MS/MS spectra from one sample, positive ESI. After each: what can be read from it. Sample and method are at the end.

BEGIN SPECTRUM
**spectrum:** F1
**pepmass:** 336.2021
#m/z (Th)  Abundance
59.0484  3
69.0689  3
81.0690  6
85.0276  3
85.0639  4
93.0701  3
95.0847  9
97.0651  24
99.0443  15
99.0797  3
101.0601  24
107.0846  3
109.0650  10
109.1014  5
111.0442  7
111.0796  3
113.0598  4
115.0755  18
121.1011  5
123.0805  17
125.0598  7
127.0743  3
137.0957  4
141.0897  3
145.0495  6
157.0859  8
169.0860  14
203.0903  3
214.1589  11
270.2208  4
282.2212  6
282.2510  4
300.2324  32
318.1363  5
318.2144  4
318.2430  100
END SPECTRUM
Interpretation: Ion formula C15H30NO7+; adduct and structure open. A better scan would help confirm this. Retention 234 s.

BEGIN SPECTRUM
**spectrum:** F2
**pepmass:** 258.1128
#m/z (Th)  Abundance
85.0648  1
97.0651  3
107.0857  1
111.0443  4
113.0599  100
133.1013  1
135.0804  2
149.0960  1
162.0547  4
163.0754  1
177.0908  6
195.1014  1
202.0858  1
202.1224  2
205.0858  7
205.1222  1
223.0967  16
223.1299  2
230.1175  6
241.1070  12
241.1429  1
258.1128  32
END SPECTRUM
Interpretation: Ion formula probably C15H16NO3+. Another ion of the same compound would help confirm this. (p = 0.86). Retention 236 s.
Peak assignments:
113.0599 = C6H9O2+
177.0908 = C11H13O2+ loss of C4H3NO
205.0858 = C12H13O3+ loss of C3H3N
230.1175 = C14H16NO2+ loss of CO
258.1128 = precursor

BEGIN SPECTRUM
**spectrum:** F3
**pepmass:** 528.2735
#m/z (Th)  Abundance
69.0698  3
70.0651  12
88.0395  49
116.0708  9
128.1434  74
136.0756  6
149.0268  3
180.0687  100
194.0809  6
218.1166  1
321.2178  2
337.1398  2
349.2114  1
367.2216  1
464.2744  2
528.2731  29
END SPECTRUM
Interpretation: Ion formula probably C25H42N3O7S+. (p = 0.89). Retention 234 s.
Peak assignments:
70.0651 = C4H8N+
88.0395 = C3H6NO2+
116.0708 = C5H10NO2+
128.1434 = C8H18N+
136.0756 = C8H10NO+
180.0687 = C6H14NO3S+
194.0809 = C10H12NO3+
528.2731 = precursor

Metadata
Study organism: Cyanobacteria
Instrument: Q Exactive
Preparation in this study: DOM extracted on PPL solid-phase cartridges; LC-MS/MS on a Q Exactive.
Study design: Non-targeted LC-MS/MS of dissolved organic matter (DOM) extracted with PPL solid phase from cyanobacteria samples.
Extract: PPL solid phase extraction
Material: dissolved organic matter PPL extract
Project: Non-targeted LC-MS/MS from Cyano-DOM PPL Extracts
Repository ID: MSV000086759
